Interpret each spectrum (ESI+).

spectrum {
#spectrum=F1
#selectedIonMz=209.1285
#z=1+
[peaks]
55.055/33[C4H7+ loss of C7H10N2O2] 59.049/5[C3H7O+ loss of C8H10N2O] 70.065/6[C4H8N+ loss of C7H9NO2] 83.049/10[C5H7O+ loss of C6H10N2O] 84.081/7[C5H10N+ loss of C6H7NO2] 87.044/28[C4H7O2+ loss of C7H10N2] 101.060/72[C5H9O2+ loss of C6H8N2] 108.081/6[C7H10N+ loss of C4H7NO2]
109.076/36[C6H9N2+ loss of C5H8O2] 110.060/67[C6H8NO+ loss of C5H9NO] 123.091/26[C7H11N2+ loss of C4H6O2] 150.055/5[C8H8NO2+ loss of C3H9N] 163.087/5[C9H11N2O+ loss of C2H6O] 164.071/5[C9H10NO2+ loss of C2H7N] 164.107/6[C10H14NO+ loss of CH3NO] 182.080/6
186.967/10 192.064/6 209.128/100[precursor]
}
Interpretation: Ion formula probably C11H17N2O2+. Estimated probability 0.84. It comes off at 26 s.

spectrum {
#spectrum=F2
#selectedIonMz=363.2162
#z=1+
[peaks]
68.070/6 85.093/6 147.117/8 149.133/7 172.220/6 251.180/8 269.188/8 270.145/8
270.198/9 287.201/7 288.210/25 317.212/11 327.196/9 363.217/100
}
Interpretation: The ion is C21H31O5+. It comes off at 192 s.

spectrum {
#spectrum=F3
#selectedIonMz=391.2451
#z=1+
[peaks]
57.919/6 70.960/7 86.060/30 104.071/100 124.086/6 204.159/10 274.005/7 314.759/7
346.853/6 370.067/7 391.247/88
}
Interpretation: Small ions: 104.071 C4H10NO2+, 86.060 C4H8NO+. It comes off at 221 s.

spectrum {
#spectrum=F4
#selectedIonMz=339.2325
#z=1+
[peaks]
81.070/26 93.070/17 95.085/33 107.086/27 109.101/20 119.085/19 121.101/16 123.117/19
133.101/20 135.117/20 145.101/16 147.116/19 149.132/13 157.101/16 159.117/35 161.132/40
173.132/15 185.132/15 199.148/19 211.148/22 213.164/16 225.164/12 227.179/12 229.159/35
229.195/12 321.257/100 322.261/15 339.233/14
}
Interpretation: Small ions: 173.132 C13H17+, 161.132 C12H17+, 159.117 C12H15+, 157.101 C12H13+, 149.132 C11H17+, 147.116 C11H15+, 145.101 C11H13+, 135.117 C10H15+, 133.101 C10H13+, 123.117 C9H15+, 121.101 C9H13+, 119.085 C9H11+, 109.101 C8H13+, 107.086 C8H11+, 95.085 C7H11+, 93.070 C7H9+, 81.070 C6H9+. It comes off at 304 s.

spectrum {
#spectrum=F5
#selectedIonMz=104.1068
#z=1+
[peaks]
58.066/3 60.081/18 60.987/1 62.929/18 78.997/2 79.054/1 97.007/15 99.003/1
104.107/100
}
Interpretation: Best structure, with high confidence: Choline, C[N+](C)(C)CCO (C5H14NO, [M]+). It comes off at 353 s.

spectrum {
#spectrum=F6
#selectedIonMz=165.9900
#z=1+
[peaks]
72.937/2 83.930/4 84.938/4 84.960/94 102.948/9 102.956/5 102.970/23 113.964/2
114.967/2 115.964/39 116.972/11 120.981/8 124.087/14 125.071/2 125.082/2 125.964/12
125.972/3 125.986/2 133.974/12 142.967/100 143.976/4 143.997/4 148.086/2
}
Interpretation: Reads as inorganic or metal-containing ion. Estimated probability 0.80. It comes off at 444 s.

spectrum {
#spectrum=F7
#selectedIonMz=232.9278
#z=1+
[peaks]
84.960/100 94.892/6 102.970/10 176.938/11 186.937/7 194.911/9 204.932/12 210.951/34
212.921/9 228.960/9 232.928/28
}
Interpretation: Reads as inorganic or metal-containing ion. Estimated probability 0.80. It comes off at 718 s.

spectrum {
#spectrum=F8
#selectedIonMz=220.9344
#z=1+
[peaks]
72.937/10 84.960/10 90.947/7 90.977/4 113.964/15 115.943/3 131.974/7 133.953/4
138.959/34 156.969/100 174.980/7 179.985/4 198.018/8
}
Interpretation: Reads as inorganic or metal-containing ion. Estimated probability 0.80. It comes off at 718 s.

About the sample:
Organism: Rattus norvegicus
Acquired on: Q Exactive
Run details: setting: site MI; material: cecum; extract: 50% MeOH; method: C18 reverse phase, positive mode, Q Exactive
Project: CMI - SEED - Cecum Metabolomics
Tags: rat, cecum, SEED, CMI
